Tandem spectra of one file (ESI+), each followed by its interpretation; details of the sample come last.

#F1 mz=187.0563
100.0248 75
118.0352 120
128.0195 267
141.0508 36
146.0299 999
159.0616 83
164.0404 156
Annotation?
Probably not a sample metabolite as such: magnesium adduct ion, MgC5H11N2O4+. (p = 0.79). tR 3.6 min.

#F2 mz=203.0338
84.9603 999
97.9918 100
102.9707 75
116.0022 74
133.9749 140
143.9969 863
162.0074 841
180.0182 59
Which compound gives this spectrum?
Probably not a sample metabolite as such: calcium adduct ion, CaC5H11N2O4+. (p = 0.66). tR 3.6 min.

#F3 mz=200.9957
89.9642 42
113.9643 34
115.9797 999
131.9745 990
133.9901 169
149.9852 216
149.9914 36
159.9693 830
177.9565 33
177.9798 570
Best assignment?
Likely inorganic or metal-containing ion. (p = 0.80). tR 3.6 min.

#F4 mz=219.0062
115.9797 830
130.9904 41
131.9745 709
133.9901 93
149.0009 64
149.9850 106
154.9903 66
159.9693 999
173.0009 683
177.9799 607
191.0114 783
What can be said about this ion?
Likely inorganic or metal-containing ion. (p = 0.80). tR 3.7 min.

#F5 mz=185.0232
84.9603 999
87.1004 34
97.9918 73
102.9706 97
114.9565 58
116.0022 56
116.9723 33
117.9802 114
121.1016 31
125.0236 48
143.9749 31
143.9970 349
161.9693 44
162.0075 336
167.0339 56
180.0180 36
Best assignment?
Probably not a sample metabolite as such: calcium adduct ion, CaC5H9N2O3+. (p = 0.93). tR 3.7 min.

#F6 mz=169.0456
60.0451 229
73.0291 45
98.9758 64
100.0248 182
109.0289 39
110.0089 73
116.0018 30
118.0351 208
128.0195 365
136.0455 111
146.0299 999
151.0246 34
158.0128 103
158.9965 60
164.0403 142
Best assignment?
Probably not a sample metabolite as such: magnesium adduct ion, MgC5H9N2O3+. (p = 0.85). tR 3.7 min.

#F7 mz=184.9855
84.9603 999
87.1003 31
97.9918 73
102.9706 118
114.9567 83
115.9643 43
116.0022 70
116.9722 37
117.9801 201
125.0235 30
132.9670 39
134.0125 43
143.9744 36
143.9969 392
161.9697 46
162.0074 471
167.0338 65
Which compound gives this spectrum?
Likely inorganic or metal-containing ion. (p = 0.80). tR 3.7 min.

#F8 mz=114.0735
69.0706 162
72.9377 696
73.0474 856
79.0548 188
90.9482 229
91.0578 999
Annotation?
Unassigned. tR 3.7 min.

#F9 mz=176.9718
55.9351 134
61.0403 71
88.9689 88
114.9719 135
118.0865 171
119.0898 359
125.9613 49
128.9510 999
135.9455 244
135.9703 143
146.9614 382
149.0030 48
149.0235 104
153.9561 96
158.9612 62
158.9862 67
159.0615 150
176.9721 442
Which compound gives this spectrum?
Likely inorganic or metal-containing ion. (p = 0.80). tR 3.7 min.

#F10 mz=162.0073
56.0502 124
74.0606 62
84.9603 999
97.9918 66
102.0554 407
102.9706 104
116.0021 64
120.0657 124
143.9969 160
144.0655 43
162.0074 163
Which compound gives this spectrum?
Probably not a sample metabolite as such: calcium adduct ion, CaC3H8NO4+. (p = 0.59). tR 3.7 min.

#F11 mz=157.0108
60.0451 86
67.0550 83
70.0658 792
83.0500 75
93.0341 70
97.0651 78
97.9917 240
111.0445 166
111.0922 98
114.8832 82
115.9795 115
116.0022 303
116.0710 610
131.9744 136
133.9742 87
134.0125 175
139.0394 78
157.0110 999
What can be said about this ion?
No confident match or formula. tR 3.7 min.

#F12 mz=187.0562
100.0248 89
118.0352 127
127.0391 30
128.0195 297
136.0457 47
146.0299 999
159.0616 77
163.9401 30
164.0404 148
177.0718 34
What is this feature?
Probably not a sample metabolite as such: magnesium adduct ion, MgC5H11N2O4+. (p = 0.79). tR 3.8 min.

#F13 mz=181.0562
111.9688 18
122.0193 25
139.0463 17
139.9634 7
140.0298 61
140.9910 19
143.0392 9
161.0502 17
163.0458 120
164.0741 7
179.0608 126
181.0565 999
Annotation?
Mass differences fit H2O to 163.0458, HF to 161.0502, C2H2O to 139.0463. tR 3.8 min.

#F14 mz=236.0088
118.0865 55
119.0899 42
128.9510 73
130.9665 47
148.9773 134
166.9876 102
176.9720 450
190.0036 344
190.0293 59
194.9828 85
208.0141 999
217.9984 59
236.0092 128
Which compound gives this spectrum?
Likely inorganic or metal-containing ion. (p = 0.80). tR 3.8 min.

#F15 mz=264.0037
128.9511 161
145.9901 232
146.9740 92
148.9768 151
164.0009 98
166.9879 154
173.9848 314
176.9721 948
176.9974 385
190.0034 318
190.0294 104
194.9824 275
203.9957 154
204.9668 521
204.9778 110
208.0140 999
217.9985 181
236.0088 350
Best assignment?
Likely inorganic or metal-containing ion. (p = 0.80). tR 3.8 min.

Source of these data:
Organism: Gossypium
Acquired on: Q Exactive
Preparation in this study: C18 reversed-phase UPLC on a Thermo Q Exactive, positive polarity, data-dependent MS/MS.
Material: cotton leaves
Method: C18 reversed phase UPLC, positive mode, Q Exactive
Data set: Massive Cotton pos gutcontent faeces
MassIVE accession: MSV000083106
